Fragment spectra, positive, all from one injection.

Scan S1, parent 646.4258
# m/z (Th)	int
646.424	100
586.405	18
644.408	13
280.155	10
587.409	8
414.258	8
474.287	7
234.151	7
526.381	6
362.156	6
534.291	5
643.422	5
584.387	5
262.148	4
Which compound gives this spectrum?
Ion C35H61NNaO8+, likely [M+Na]+ of C35H61NO8; structure open. Estimated probability 0.76. It comes off at 5.7 min.
Peaks:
- 646.424: C35H61NNaO8+ (precursor)
- 586.405: C33H57NNaO6+ loss of C2H4O2
- 584.387: C33H55NNaO6+ loss of C2H6O2
- 526.381: C31H53NNaO4+
- 474.287: C25H41NNaO6+
- 362.156: C17H25NNaO6+
- 234.151: C14H20NO2+

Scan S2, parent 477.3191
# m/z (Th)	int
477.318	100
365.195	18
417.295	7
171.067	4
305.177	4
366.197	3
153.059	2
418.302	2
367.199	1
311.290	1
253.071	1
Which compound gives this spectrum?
Ion formula probably C26H46NaO6+. Estimated probability 0.62. It comes off at 5.7 min.
Peaks:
- 477.318: C26H46NaO6+ (precursor)
- 417.295: C24H42NaO4+ loss of C2H4O2
- 365.195: C18H30NaO6+
- 171.067: C8H11O4+

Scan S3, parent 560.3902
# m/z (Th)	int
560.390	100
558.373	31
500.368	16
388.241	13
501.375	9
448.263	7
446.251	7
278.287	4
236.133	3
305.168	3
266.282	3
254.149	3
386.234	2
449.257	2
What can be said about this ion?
Ion formula probably C31H55NNaO6+. A better scan would help confirm this. It comes off at 5.7 min.

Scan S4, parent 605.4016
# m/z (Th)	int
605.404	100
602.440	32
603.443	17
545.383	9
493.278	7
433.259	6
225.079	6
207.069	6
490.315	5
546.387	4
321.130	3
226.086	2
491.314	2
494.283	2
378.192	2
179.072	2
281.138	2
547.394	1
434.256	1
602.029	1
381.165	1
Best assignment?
Ion formula probably C33H58NaO8+. It comes off at 6.4 min.

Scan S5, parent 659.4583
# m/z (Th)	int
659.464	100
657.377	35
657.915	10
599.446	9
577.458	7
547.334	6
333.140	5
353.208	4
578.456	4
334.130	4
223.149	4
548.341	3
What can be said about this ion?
Ion formula probably C36H64N2NaO7+. A better scan would help confirm this. It comes off at 6.1 min.

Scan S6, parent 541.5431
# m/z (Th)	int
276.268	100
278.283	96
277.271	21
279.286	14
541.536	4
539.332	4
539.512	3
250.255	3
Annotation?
Ranked ion formulas (unconfirmed): C37H69N2+ (63% of fragment height). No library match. It comes off at 6.7 min.

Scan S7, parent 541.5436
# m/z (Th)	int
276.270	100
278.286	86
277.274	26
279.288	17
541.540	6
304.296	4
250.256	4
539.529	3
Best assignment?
Ranked ion formulas (unconfirmed): C37H69N2+ (68% of fragment height). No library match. It comes off at 6.6 min.

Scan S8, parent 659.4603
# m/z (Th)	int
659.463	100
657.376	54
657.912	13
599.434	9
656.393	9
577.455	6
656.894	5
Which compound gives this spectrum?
Ion formula probably C36H64N2NaO7+. A better scan would help confirm this. It comes off at 6.1 min.

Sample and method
Species: Pseudomonas fluorescens
MS platform: micrOTOF-Q II
Run details: method: micrOTOF-Q II; material: bacterial culture extract
Project: 370 UK Pseudomonas
